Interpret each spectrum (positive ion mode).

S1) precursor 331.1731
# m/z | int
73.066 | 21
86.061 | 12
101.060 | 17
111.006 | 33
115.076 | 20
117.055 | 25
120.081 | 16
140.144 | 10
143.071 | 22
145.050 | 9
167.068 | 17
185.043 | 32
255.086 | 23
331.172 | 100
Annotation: By mass alone: 140.144 C9H18N+, 120.081 C8H10N+, 117.055 C5H9O3+, 115.076 C6H11O2+, 101.060 C5H9O2+, 86.061 C4H8NO+, 73.066 C4H9O+. Commonly read as 120.081 (phenylalanine immonium), though other structures fit. It comes off at 299 s.

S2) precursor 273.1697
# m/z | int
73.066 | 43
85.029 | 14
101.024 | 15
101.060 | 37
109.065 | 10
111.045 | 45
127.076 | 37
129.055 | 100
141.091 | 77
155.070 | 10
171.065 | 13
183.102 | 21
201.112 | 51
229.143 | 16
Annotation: Tentative formulas, best first: C14H25O5+, score 0.88. If right, neutral C14H24O5, [M+H]+. Assuming C14H25O5+: fragment formulas: 229.143 C12H21O4+, 201.112 C10H17O4+, 183.102 C10H15O3+, 171.065 C8H11O4+, 155.070 C8H11O3+, 141.091 C8H13O2+, 129.055 C6H9O3+, 127.076 C7H11O2+, 111.045 C6H7O2+, 109.065 C7H9O+, 101.060 C5H9O2+, 101.024 C4H5O3+, 85.029 C4H5O2+, 73.066 C4H9O+. It comes off at 297 s.

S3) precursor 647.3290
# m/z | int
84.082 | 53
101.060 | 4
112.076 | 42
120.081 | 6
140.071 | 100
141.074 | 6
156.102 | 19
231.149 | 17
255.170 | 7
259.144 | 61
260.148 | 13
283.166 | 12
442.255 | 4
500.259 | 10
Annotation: By mass alone: 156.102 C8H14NO2+, 140.071 C7H10NO2+, 120.081 C8H10N+, 112.076 C6H10NO+, 84.082 C5H10N+. Commonly read as 84.082 (lysine or pipecolate immonium), though other structures fit. It comes off at 297 s.

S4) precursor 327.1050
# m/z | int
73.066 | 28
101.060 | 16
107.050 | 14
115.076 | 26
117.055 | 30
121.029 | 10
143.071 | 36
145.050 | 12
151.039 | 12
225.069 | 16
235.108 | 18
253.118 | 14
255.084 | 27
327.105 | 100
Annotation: By mass alone: 117.055 C5H9O3+, 115.076 C6H11O2+, 107.050 C7H7O+, 101.060 C5H9O2+. It comes off at 299 s.

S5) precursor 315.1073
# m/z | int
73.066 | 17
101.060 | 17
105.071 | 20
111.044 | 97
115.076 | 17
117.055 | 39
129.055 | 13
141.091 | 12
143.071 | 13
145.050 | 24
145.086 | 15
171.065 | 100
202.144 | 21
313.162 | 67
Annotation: Ion formula probably C14H19O8+. (p = 0.59). It comes off at 292 s.
Peak formulas, by exact mass: m/z 171.065 C8H11O4+; m/z 145.086 C7H13O3+; m/z 145.050 C6H9O4+; m/z 141.091 C8H13O2+; m/z 129.055 C6H9O3+; m/z 117.055 C5H9O3+; m/z 115.076 C6H11O2+; m/z 111.044 C6H7O2+; m/z 105.071 C8H9+; m/z 101.060 C5H9O2+; m/z 73.066 C4H9O+

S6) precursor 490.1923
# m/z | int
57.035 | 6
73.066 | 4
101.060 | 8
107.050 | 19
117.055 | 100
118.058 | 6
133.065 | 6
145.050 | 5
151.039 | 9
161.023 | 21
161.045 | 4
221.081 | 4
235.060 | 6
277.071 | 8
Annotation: Ion C21H32NO12+, likely [M+NH4]+ of C21H28O12; structure open. This ion alone may not settle the call. (p = 0.73). It comes off at 300 s.
Peak formulas, by exact mass: m/z 235.060 C12H11O5+; m/z 221.081 C12H13O4+; m/z 161.045 C6H9O5+; m/z 161.023 C9H5O3+; m/z 151.039 C8H7O3+; m/z 145.050 C6H9O4+; m/z 133.065 C9H9O+; m/z 117.055 C5H9O3+; m/z 107.050 C7H7O+; m/z 101.060 C5H9O2+; m/z 57.035 C3H5O+

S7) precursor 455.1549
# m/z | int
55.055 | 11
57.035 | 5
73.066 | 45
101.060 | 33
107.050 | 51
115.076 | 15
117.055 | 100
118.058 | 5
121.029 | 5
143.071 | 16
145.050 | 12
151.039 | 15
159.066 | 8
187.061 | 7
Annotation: By mass alone: 117.055 C5H9O3+, 115.076 C6H11O2+, 107.050 C7H7O+, 101.060 C5H9O2+. It comes off at 286 s.

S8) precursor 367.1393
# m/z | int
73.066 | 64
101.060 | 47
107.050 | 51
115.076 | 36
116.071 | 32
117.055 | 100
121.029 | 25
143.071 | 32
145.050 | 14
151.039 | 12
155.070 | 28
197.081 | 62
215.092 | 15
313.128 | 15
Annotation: By mass alone: 117.055 C5H9O3+, 116.071 C5H10NO2+, 115.076 C6H11O2+, 107.050 C7H7O+, 101.060 C5H9O2+, 73.066 C4H9O+. It comes off at 292 s.

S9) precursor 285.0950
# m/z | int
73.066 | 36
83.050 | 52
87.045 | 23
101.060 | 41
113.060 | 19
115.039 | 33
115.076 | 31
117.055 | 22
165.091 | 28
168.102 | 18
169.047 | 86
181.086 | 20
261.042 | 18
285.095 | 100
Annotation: Ion C11H18NaO7+, likely [M+Na]+ of C11H18O7; structure open. This ion alone may not settle the call. (p = 0.70). It comes off at 295 s.
Peak formulas, by exact mass: m/z 285.095 C11H18NaO7+ (precursor); m/z 181.086 C10H13O3+; m/z 169.047 C6H10NaO4+; m/z 165.091 C10H13O2+; m/z 117.055 C5H9O3+; m/z 115.076 C6H11O2+; m/z 115.039 C5H7O3+; m/z 113.060 C6H9O2+; m/z 101.060 C5H9O2+; m/z 87.045 C4H7O2+; m/z 83.050 C5H7O+; m/z 73.066 C4H9O+

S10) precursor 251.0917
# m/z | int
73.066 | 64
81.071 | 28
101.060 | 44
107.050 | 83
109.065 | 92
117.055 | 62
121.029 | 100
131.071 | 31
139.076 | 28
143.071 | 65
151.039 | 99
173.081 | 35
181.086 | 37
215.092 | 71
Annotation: By mass alone: 131.071 C6H11O3+, 117.055 C5H9O3+, 109.065 C7H9O+, 107.050 C7H7O+, 101.060 C5H9O2+, 81.071 C6H9+. It comes off at 296 s.

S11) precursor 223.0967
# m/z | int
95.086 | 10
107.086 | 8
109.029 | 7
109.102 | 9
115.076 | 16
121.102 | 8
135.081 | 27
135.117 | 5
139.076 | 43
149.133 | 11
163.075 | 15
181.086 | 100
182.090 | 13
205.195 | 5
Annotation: Ion C12H15O4+, likely [M+H]+ of C12H14O4; structure open. (p = 0.76). It comes off at 294 s.
Peak formulas, by exact mass: m/z 181.086 C10H13O3+ (loss of C2H2O); m/z 163.075 C10H11O2+ (loss of C2H4O2); m/z 139.076 C8H11O2+ (loss of C4H4O2); m/z 135.117 C10H15+ (loss of C2O4); m/z 135.081 C9H11O+ (loss of C3H4O3); m/z 121.102 C9H13+; m/z 115.076 C6H11O2+; m/z 109.102 C8H13+; m/z 109.029 C6H5O2+; m/z 107.086 C8H11+; m/z 95.086 C7H11+

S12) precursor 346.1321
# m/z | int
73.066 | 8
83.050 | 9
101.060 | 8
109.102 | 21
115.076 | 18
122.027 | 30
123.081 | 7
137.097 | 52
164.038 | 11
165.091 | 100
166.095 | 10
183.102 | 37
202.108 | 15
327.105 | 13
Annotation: Ion C15H24NO6S+, likely [M+H]+ of C15H23NO6S; structure open. Class: Carboxylic acids and derivatives. (p = 0.86). It comes off at 292 s.
Peak formulas, by exact mass: m/z 202.108 C9H16NO4+; m/z 183.102 C10H15O3+; m/z 165.091 C10H13O2+; m/z 164.038 C5H10NO3S+; m/z 137.097 C9H13O+; m/z 123.081 C8H11O+; m/z 122.027 C3H8NO2S+; m/z 115.076 C6H11O2+; m/z 109.102 C8H13+; m/z 101.060 C5H9O2+; m/z 83.050 C5H7O+; m/z 73.066 C4H9O+

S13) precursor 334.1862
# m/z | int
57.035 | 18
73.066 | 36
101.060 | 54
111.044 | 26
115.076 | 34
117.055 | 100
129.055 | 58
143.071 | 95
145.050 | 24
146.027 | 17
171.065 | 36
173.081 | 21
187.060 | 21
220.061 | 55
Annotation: Ion formula probably C15H28NO7+. (p = 0.64). It comes off at 294 s.
Peak formulas, by exact mass: m/z 187.060 C8H11O5+; m/z 173.081 C8H13O4+; m/z 171.065 C8H11O4+; m/z 145.050 C6H9O4+; m/z 129.055 C6H9O3+; m/z 117.055 C5H9O3+; m/z 115.076 C6H11O2+; m/z 111.044 C6H7O2+; m/z 101.060 C5H9O2+; m/z 73.066 C4H9O+

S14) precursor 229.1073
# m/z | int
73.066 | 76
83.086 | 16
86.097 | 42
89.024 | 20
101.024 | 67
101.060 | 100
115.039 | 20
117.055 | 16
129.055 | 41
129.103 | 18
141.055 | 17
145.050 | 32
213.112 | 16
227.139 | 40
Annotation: By mass alone: 129.055 C6H9O3+, 117.055 C5H9O3+, 115.039 C5H7O3+, 101.060 C5H9O2+, 101.024 C4H5O3+, 89.024 C3H5O3+, 86.097 C5H12N+, 83.086 C6H11+, 73.066 C4H9O+. Commonly read as 86.097 (leucine or isoleucine immonium), though other structures fit. It comes off at 290 s.

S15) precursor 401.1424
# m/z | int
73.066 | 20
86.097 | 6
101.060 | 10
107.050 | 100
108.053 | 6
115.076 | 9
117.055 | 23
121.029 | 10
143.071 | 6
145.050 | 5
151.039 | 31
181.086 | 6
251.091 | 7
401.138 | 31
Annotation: By mass alone: 117.055 C5H9O3+, 115.076 C6H11O2+, 107.050 C7H7O+, 101.060 C5H9O2+, 86.097 C5H12N+. Tentative formulas, best first: C18H25O10+, score 0.24; C16H26NaO10+, score 0.10. It comes off at 289 s.

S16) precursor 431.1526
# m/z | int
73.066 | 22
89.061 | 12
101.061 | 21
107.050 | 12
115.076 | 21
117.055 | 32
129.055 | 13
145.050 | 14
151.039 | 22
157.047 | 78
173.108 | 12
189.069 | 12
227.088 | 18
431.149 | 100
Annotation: By mass alone: 173.108 C11H13N2+, 129.055 C6H9O3+, 117.055 C5H9O3+, 115.076 C6H11O2+, 107.050 C7H7O+, 101.061 C5H9O2+, 89.061 C4H9O2+. Commonly read as 89.061 (polyethylene glycol unit), though other structures fit. Tentative formulas, best first: C15H23N6O9+, score 0.10. It comes off at 288 s.

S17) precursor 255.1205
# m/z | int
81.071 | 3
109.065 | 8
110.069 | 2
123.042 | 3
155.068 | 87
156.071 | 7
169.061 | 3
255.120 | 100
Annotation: Ion formula probably C11H20NaO5+. This ion alone may not settle the call. (p = 0.72). It comes off at 298 s.
Peak formulas, by exact mass: m/z 255.120 C11H20NaO5+ (precursor); m/z 155.068 C6H12NaO3+; m/z 109.065 C7H9O+

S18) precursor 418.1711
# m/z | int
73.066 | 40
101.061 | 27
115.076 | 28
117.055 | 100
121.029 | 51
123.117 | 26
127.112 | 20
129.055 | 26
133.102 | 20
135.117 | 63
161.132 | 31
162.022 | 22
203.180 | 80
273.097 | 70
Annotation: Ion formula probably C18H28NO10+. (p = 0.53). It comes off at 289 s.
Peak formulas, by exact mass: m/z 273.097 C12H17O7+; m/z 203.180 C15H23+; m/z 161.132 C12H17+; m/z 135.117 C10H15+; m/z 133.102 C10H13+; m/z 129.055 C6H9O3+; m/z 127.112 C8H15O+; m/z 123.117 C9H15+; m/z 121.029 C7H5O2+; m/z 117.055 C5H9O3+; m/z 115.076 C6H11O2+; m/z 101.061 C5H9O2+; m/z 73.066 C4H9O+

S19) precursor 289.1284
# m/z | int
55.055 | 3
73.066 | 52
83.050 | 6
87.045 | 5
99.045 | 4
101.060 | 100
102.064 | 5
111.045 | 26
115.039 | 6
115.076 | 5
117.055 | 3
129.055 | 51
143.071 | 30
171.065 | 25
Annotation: Tentative formulas, best first: C13H21O7+, score 0.83. If right, neutral C13H20O7, [M+H]+. Assuming C13H21O7+: fragments: 171.065 C8H11O4+, 129.055 C6H9O3+, 115.076 C6H11O2+, 115.039 C5H7O3+, 111.045 C6H7O2+, 101.060 C5H9O2+, 87.045 C4H7O2+, 83.050 C5H7O+, 73.066 C4H9O+. It comes off at 296 s.

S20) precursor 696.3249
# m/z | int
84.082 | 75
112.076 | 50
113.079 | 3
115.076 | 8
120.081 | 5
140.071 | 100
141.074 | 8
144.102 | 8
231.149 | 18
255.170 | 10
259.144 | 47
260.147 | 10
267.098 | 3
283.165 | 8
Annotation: By mass alone: 144.102 C7H14NO2+, 120.081 C8H10N+, 115.076 C6H11O2+, 112.076 C6H10NO+, 84.082 C5H10N+. Commonly read as 84.082 (lysine or pipecolate immonium), though other structures fit. It comes off at 295 s.

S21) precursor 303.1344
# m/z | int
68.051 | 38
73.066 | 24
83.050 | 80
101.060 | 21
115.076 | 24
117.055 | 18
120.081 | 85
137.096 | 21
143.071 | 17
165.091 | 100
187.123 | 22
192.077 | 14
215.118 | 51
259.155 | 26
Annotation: By mass alone: 137.096 C9H13O+, 120.081 C8H10N+, 117.055 C5H9O3+, 115.076 C6H11O2+, 101.060 C5H9O2+, 83.050 C5H7O+, 73.066 C4H9O+. Commonly read as 120.081 (phenylalanine immonium), though other structures fit. Tentative formulas, best first: C16H19N2O4+, score 0.23. It comes off at 300 s.

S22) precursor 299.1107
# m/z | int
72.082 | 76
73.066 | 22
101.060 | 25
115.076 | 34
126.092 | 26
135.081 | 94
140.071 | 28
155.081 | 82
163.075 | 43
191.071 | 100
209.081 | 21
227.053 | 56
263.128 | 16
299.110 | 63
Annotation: By mass alone: 135.081 C9H11O+, 126.092 C7H12NO+, 115.076 C6H11O2+, 101.060 C5H9O2+, 73.066 C4H9O+, 72.082 C4H10N+. It comes off at 294 s.

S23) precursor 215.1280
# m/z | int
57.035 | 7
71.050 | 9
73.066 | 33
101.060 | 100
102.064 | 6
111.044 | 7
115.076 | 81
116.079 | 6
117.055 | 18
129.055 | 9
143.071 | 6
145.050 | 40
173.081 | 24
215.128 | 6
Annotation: Ion formula probably C11H19O4+. (p = 0.53). It comes off at 299 s.
Peak formulas, by exact mass: m/z 215.128 C11H19O4+ (precursor); m/z 173.081 C8H13O4+ (loss of C3H6); m/z 145.050 C6H9O4+ (loss of C5H10); m/z 129.055 C6H9O3+ (loss of C5H10O); m/z 117.055 C5H9O3+ (loss of C6H10O); m/z 115.076 C6H11O2+; m/z 111.044 C6H7O2+; m/z 101.060 C5H9O2+; m/z 73.066 C4H9O+; m/z 71.050 C4H7O+; m/z 57.035 C3H5O+

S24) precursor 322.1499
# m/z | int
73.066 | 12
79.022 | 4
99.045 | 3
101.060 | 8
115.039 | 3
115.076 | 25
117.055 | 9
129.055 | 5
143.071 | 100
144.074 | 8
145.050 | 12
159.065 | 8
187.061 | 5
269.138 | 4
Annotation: Ion formula probably C13H24NO8+. (p = 0.55). It comes off at 294 s.
Peak formulas, by exact mass: m/z 187.061 C8H11O5+; m/z 159.065 C7H11O4+; m/z 145.050 C6H9O4+; m/z 129.055 C6H9O3+; m/z 117.055 C5H9O3+; m/z 115.076 C6H11O2+; m/z 101.060 C5H9O2+; m/z 73.066 C4H9O+

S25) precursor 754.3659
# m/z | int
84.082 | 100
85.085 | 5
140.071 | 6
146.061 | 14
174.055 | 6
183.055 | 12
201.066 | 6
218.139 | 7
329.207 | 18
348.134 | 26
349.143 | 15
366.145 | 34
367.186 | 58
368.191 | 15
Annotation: By mass alone: 84.082 C5H10N+. Commonly read as 84.082 (lysine or pipecolate immonium), though other structures fit. It comes off at 291 s.

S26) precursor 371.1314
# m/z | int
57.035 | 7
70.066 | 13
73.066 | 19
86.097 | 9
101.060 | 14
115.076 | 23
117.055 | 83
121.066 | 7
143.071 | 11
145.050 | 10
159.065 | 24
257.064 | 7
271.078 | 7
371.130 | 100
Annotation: By mass alone: 121.066 C8H9O+, 117.055 C5H9O3+, 115.076 C6H11O2+, 101.060 C5H9O2+, 86.097 C5H12N+, 73.066 C4H9O+. It comes off at 297 s.

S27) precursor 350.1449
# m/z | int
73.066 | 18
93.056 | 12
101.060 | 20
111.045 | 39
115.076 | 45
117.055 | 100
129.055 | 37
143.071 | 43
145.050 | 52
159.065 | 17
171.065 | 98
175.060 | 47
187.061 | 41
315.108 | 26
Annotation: Mass differences fit H2O + NH3 to 315.108. By mass alone: 129.055 C6H9O3+, 117.055 C5H9O3+, 115.076 C6H11O2+, 111.045 C6H7O2+, 101.060 C5H9O2+, 93.056 C3H9O3+. It comes off at 290 s.

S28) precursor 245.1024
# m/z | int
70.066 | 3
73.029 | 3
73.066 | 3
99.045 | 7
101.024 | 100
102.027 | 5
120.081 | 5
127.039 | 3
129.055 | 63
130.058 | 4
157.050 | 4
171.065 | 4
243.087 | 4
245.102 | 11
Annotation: Ion formula probably C11H17O6+. May be an in-source fragment. (p = 0.87). It comes off at 294 s.
Peak formulas, by exact mass: m/z 245.102 C11H17O6+ (precursor); m/z 171.065 C8H11O4+ (loss of C3H6O2); m/z 157.050 C7H9O4+ (loss of C4H8O2); m/z 129.055 C6H9O3+; m/z 101.024 C4H5O3+; m/z 99.045 C5H7O2+

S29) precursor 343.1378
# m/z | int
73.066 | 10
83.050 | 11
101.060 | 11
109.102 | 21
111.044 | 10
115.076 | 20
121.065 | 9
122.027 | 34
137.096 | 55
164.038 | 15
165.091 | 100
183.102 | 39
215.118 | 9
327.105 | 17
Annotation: By mass alone: 137.096 C9H13O+, 121.065 C8H9O+, 115.076 C6H11O2+, 111.044 C6H7O2+, 109.102 C8H13+, 101.060 C5H9O2+, 83.050 C5H7O+, 73.066 C4H9O+. It comes off at 292 s.

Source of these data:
Source: Fusarium fujikuroi
MS platform: Q Exactive
Sample: material: culture extract; treatment: unconditioned medium control; medium: high-nitrogen ICI medium (60 mM NH4NO3)
Study: Fusarium
